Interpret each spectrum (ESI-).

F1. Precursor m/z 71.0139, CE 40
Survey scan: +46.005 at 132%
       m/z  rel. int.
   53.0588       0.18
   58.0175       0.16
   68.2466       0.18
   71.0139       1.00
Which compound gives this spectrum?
Ion formula C3H3O2-; adduct and structure open. May be an in-source fragment. tR 3.8 min.

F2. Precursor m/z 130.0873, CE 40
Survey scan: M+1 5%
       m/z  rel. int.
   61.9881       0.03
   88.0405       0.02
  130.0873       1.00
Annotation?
Ion formula C6H12NO2-; adduct and structure open. A better scan would help confirm this. tR 4.0 min.

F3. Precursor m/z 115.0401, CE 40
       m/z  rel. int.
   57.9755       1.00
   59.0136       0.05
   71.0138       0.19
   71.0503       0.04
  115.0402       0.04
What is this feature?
Ion C5H7O3-, likely [M-H]- of C5H8O3; structure open. Some main peaks are unassigned, so the spectrum may be mixed. The spectrum may be mixed. tR 3.6 min.

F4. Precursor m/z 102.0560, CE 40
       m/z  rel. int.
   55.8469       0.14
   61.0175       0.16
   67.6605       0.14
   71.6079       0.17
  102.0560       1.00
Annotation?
Ion formula C4H8NO2-; adduct and structure open. A better scan would help confirm this. The spectrum may be mixed. tR 3.8 min.

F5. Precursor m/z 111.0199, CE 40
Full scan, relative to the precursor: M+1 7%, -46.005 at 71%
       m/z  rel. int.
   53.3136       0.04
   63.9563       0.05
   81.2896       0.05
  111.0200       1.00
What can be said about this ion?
Ion formula C4H3N2O2-; adduct and structure open. A better scan would help confirm this. tR 3.9 min.

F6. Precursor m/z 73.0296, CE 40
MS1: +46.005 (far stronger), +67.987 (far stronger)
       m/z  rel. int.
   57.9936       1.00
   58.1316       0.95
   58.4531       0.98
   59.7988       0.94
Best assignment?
Ion formula C3H5O2-; adduct and structure open. May be an in-source fragment. Some main peaks are unassigned, so the spectrum may be mixed. tR 3.9 min.

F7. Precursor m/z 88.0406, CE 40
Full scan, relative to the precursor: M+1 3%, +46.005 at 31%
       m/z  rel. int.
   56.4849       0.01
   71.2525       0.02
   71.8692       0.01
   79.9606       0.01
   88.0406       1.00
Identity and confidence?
Ion formula C3H6NO2-; adduct and structure open. May be an in-source fragment. tR 3.8 min.

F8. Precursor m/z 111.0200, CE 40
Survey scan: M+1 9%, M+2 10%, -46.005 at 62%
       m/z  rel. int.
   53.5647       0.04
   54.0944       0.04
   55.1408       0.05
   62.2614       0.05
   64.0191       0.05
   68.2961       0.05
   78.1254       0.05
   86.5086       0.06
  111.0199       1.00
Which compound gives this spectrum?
Ion formula C4H3N2O2-; adduct and structure open. A better scan would help confirm this. tR 3.5 min.

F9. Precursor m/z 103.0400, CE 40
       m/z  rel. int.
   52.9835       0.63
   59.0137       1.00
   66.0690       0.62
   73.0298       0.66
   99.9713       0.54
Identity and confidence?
Ion formula C4H7O3-; adduct and structure open. Some main peaks are unassigned, so the spectrum may be mixed. tR 3.7 min.

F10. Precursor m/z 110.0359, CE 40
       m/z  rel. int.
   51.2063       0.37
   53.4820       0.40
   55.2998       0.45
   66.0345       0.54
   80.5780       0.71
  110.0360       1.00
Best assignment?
Ion formula C4H4N3O-; adduct and structure open. A better scan would help confirm this. tR 3.8 min.

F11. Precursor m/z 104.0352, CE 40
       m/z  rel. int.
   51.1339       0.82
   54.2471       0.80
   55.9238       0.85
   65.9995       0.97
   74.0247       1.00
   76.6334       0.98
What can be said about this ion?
Ion C3H6NO3-, likely [M-H]- of C3H7NO3; structure open. Some main peaks are unassigned, so the spectrum may be mixed. tR 3.7 min.

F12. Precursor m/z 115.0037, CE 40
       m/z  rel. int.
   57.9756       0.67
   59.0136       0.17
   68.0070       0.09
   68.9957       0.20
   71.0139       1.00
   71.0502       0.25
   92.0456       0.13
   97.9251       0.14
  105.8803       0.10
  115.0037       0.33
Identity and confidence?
Ion formula C4H3O4-; adduct and structure open. The spectrum may be mixed. tR 3.5 min.

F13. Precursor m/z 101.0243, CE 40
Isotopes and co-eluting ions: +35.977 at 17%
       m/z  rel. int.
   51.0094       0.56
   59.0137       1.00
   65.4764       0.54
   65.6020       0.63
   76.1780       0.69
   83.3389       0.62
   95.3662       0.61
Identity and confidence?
Ion formula C4H5O3-; adduct and structure open. A better scan would help confirm this. Some main peaks are unassigned, so the spectrum may be mixed. tR 3.5 min.

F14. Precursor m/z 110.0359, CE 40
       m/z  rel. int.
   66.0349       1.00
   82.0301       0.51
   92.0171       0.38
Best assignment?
Ion C4H4N3O-, likely [M-H]- of C4H5N3O; structure open. The spectrum may be mixed. tR 3.6 min.

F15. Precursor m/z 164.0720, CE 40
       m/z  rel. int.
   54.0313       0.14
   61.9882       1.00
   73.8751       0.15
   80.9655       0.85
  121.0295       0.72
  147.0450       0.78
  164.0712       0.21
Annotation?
Ion formula C9H10NO2-; adduct and structure open. A better scan would help confirm this. Some main peaks are unassigned, so the spectrum may be mixed. tR 3.9 min.

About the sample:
Sample origin: Homo sapiens
Instrument: Thermo Q Exactive Plus Orbitrap
Sample metadata: clinical group: glioblastoma; material: peripheral blood myeloid cells; treatment: PBMC; chromatography: HILIC; Water''s Xbridge amide (100 x 3mm, 3.5 um)
Study: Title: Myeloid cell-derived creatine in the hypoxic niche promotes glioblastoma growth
